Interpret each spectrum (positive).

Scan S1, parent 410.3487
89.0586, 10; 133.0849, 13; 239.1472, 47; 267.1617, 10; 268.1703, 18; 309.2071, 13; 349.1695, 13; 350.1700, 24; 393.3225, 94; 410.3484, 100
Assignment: Likely formula C21H44O6 ([M+NH4]+, ion C21H48NO6+). Class: Organooxygen compounds. This scan alone may not settle the call. Elutes at 1.5 min.
Peaks:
- 239.1472: C10H23O6+
- 393.3225: C21H45O6+ loss of NH3
- 410.3484: C21H48NO6+ precursor
Chance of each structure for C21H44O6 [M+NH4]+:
- 2-[2-[2-[2-(2-undecoxyethoxy)ethoxy]ethoxy]ethoxy]ethanol, CCCCCCCCCCCOCCOCCOCCOCCOCCO 0.42
- CCCCCCCC(C)CCOCCOCCOCCOCCOCCO 0.03
- CC(C)CCCCCCCCOCCOCCOCCOCCOCCO 0.03
- something else 0.52

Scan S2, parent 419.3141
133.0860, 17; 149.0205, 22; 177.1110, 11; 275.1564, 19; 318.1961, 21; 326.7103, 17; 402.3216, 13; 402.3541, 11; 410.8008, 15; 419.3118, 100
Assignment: Ion formula probably C26H43O4+. This scan alone may not settle the call. Elutes at 1.5 min.

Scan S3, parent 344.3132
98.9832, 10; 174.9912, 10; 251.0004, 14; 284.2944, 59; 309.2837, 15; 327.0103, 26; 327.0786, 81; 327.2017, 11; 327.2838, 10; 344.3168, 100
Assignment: Likely formula C20H41NO3 ([M+H]+, ion C20H42NO3+). Elutes at 1.6 min.

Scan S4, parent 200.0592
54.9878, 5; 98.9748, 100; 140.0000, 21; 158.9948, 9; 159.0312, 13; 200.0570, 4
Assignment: Reads as calcium adduct ion (CaC7H14NO3+). Elutes at 1.6 min.

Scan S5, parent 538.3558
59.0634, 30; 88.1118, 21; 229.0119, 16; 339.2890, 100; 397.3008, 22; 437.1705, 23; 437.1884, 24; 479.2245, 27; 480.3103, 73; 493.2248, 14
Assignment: Small ions: 88.1118 C5H14N+. Formula candidates: C30H52NO5S+ (55% of fragment height). Elutes at 1.8 min.

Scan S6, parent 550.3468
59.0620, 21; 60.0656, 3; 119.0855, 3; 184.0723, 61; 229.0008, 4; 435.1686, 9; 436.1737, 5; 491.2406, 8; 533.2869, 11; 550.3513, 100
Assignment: Ion formula probably C27H53NO8P+. Class: Glycerophospholipids. This scan alone may not settle the call. Elutes at 1.9 min.
Peaks:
- 119.0855: C9H11+
- 184.0723: C5H15NO4P+
- 550.3513: C27H53NO8P+ precursor

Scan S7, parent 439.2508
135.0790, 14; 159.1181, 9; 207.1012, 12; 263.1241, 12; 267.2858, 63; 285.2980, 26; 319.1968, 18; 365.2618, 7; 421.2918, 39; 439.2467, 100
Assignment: Unknown. Elutes at 2.0 min.

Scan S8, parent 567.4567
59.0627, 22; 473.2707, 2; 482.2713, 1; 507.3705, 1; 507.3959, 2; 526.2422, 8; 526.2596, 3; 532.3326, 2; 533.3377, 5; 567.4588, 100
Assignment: Ion formula C29H63N2O8+; adduct and structure open. Another ion of the same compound would help confirm this. Elutes at 2.1 min.

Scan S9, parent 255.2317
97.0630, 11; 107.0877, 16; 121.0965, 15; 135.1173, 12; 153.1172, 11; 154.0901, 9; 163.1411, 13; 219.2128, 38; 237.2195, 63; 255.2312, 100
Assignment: Ion formula C16H31O2+; adduct and structure open. Elutes at 2.2 min.

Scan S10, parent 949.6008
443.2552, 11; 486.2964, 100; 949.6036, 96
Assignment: Probably LPE O-18:2, C23H46NO6P, as [2M+Na]+. Another ion of the same compound would help confirm this. Elutes at 2.2 min.

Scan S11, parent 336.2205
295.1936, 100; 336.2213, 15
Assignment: Formula candidates: C16H34NO4S+ (60% of fragment height); C19H31ClN3+ (58% of fragment height). The first would be C16H33NO4S as [M+H]+. Elutes at 2.3 min.

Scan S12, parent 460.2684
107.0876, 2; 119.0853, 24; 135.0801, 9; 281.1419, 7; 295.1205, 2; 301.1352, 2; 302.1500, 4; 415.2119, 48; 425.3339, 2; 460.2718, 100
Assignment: Ion formula probably C26H38NO6+. Elutes at 2.4 min.
Peaks:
- 119.0853: C9H11+
- 135.0801: C9H11O+
- 281.1419: C18H19NO2+•
- 415.2119: C24H31O6+ loss of C2H7N
- 460.2718: C26H38NO6+ precursor

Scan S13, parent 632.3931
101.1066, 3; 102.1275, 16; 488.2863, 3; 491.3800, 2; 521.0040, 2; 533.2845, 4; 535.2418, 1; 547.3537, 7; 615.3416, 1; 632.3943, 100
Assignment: Small ions: 102.1275 C6H16N+, 101.1066 C5H13N2+. Elutes at 2.5 min.

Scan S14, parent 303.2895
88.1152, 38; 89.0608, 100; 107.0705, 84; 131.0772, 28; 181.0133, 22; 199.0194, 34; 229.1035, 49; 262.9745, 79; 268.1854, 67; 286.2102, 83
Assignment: Ion formula probably C18H39O3+. Another ion of the same compound would help confirm this. Elutes at 2.8 min.

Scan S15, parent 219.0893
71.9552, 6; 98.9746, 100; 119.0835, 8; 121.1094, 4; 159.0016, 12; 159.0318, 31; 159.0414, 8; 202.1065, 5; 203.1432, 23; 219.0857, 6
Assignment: Reads as metal adduct ion. Elutes at 3.1 min.

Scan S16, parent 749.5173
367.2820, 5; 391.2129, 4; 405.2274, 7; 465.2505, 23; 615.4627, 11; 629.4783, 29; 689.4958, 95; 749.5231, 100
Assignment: Precursor loses C2H4O2 to 689.4958. Formula candidates: C43H73O10+ (88% of fragment height). Elutes at 3.2 min.

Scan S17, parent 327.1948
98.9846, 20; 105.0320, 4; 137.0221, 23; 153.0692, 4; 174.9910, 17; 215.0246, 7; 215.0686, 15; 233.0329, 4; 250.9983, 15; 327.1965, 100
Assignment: Reads as calcium adduct ion (CaC15H31N2O3+). Elutes at 3.4 min.

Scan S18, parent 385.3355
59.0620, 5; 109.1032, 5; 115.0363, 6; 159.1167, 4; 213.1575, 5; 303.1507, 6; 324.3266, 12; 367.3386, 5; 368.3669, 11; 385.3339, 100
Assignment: Small ions: 159.1167 C12H15+. Elutes at 3.6 min.

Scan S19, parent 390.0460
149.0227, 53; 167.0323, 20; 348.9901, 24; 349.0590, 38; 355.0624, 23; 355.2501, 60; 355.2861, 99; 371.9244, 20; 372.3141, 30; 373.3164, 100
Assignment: Not annotated. Elutes at 3.9 min.

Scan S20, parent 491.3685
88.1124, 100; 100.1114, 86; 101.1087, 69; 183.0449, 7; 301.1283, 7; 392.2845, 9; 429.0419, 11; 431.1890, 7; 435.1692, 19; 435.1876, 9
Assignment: Small ions: 100.1114 C6H14N+, 88.1124 C5H14N+. Elutes at 4.1 min.

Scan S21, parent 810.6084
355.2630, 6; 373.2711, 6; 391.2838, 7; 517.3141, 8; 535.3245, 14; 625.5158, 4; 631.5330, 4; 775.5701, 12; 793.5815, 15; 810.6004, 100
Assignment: Precursor loses NH3 to 793.5815, H2O + NH3 to 775.5701. Elutes at 4.9 min.

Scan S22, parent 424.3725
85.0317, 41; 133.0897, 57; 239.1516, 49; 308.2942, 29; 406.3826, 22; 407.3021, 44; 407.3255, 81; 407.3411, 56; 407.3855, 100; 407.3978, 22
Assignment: Not annotated. Elutes at 5.1 min.

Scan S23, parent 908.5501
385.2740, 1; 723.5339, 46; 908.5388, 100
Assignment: Ion formula probably C52H79NO10P+. Class: Glycerophospholipids. Elutes at 5.2 min.

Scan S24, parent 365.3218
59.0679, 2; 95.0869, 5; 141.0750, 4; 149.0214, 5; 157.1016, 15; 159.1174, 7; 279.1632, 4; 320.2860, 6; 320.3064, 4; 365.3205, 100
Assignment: Small ions: 159.1174 C12H15+, 157.1016 C12H13+. Elutes at 5.3 min.

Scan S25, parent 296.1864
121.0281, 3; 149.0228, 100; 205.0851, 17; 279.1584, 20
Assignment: [M+NH4]+ of C16H22O4; a weak lead is Dibutyl phthalate, CCCCOC(=O)c1ccccc1C(=O)OCCCC or something close to it. Class: Benzene and substituted derivatives. Elutes at 5.6 min.
Peaks:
- 149.0228: C8H5O3+
- 279.1584: C16H23O4+ loss of NH3
Chance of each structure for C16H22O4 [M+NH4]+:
- Dibutyl phthalate, CCCCOC(=O)c1ccccc1C(=O)OCCCC 0.53
- Diisobutyl phthalate, CC(C)COC(=O)c1ccccc1C(=O)OCC(C)C 0.03
- something else 0.44

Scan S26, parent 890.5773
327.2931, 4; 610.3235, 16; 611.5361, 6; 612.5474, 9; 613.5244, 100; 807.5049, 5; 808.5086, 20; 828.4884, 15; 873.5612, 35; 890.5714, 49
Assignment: Ion formula probably C46H85NO13P+. Another ion of the same compound would help confirm this. Elutes at 5.6 min.
Peaks:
- 611.5361: C41H71O3+
- 807.5049: C41H76O13P+ loss of C5H9N
- 808.5086: C44H75NO10P+ loss of C2H10O3
- 890.5714: C46H85NO13P+ precursor

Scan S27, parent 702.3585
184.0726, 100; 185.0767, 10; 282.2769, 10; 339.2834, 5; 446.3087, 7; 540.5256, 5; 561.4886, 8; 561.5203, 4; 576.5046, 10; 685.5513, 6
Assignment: Unassigned. Elutes at 6.0 min.

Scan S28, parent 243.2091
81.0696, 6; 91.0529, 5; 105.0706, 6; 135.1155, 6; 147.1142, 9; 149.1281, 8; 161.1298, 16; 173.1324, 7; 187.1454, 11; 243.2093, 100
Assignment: Ion formula probably C18H27+. This scan alone may not settle the call. Elutes at 6.1 min.

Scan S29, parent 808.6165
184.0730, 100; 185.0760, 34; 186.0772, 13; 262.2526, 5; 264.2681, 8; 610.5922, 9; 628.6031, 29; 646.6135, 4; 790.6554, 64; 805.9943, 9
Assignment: Ion formula probably C47H87NO7P+. This scan alone may not settle the call. Elutes at 6.3 min.
Peaks:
- 184.0730: C5H15NO4P+
- 262.2526: C18H32N+
- 264.2681: C18H34N+
- 610.5922: C42H76NO+
- 628.6031: C42H78NO2+

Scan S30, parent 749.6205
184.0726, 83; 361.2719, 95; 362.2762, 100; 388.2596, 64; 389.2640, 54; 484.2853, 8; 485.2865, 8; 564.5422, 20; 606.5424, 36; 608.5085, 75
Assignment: Ion formula probably C41H86N2O7P+. Elutes at 6.4 min.
Peaks:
- 184.0726: C5H15NO4P+
- 361.2719: C23H37O3+
- 388.2596: C20H39NO4P+
- 606.5424: C38H72NO4+

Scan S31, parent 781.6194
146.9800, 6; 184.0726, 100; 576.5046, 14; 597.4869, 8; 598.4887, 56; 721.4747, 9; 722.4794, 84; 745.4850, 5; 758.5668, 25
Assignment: [M+H]+ of SM 40:4;O2, C45H85N2O6P. Elutes at 6.4 min.

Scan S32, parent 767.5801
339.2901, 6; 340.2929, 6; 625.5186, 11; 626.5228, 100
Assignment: Ion formula probably C44H81NO7P+. What was isolated is the M+1 isotope of that ion. Elutes at 6.6 min.

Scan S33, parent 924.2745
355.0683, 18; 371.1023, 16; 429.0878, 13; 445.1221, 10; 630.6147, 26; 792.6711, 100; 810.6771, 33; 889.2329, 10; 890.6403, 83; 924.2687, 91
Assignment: Reads as siloxane background ion. This scan alone may not settle the call. Elutes at 6.7 min.

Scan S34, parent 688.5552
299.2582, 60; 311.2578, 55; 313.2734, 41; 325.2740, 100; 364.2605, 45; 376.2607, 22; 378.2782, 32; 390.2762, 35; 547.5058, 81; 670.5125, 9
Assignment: Formula candidates: C42H74NO6+ (89% of fragment height). Elutes at 7.0 min.

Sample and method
Species: Mus musculus
Time: 24 weeks of age
Treatment: high-fat diet, diet reversed to control
Strain: C57BL/6
Material: sciatic nerve
Study: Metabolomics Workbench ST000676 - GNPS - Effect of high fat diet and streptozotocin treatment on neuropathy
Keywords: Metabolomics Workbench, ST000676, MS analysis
